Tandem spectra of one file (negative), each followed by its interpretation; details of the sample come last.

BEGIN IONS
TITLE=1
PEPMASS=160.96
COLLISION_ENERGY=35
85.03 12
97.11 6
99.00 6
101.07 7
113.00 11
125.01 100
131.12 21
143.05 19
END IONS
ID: Ion formula probably C6H3Cl2O-. May be an in-source fragment. tR 32.3 min.

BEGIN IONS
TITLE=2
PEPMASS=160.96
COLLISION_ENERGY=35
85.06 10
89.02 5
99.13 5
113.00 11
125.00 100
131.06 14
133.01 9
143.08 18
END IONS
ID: Ion formula probably C6H3Cl2O-. May be an in-source fragment. tR 32.4 min.

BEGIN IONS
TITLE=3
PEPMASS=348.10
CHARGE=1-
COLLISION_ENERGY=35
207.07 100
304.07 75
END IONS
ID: Tentatively Ampicillin, CC1(C)SC2C(NC(=O)C(N)c3ccccc3)C(=O)N2C1C(=O)O or a related isomer (C16H19N3O4S, [M-H]-). A better scan would help confirm this. tR 32.4 min.
Chance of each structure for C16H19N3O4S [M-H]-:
  Ampicillin, CC1(C)SC2C(NC(=O)C(N)c3ccccc3)C(=O)N2C1C(=O)O, p=0.68
  Penicillin T, CC1(C)SC2C(NC(=O)Cc3ccc(N)cc3)C(=O)N2C1C(=O)O, p=0.03
  other, p=0.29

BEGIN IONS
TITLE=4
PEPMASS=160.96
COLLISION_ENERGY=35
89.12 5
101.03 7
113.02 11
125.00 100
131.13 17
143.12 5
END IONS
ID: Ion formula probably C6H3Cl2O-. May be an in-source fragment. tR 32.4 min.

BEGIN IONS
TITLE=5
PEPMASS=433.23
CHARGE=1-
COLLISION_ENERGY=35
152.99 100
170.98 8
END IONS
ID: A weak lead: LPA 18:2, C21H39O7P, [M-H]-. A better scan would help confirm this. tR 32.4 min.

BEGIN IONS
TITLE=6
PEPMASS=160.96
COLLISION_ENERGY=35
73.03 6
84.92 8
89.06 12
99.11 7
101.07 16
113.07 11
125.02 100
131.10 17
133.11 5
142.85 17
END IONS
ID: Ion formula probably C6H3Cl2O-. May be an in-source fragment. tR 32.4 min.

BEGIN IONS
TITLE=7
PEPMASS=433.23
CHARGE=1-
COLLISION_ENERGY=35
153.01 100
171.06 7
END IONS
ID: Ion formula probably C21H38O7P-. A better scan would help confirm this. tR 32.5 min.

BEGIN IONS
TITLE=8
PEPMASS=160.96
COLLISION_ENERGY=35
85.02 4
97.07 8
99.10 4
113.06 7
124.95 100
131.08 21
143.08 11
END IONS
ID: Ion formula probably C6H3Cl2O-. May be an in-source fragment. tR 32.5 min.

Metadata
Listed for the study as a whole: Jatropha curcas, blank sample
Instrument: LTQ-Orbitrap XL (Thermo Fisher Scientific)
This injection: tissue: fruit; organism: Jatropha curcas; dev stage: stage 1 (female flower-buds); isolate: KDRI2022_SE15_JC0001
Data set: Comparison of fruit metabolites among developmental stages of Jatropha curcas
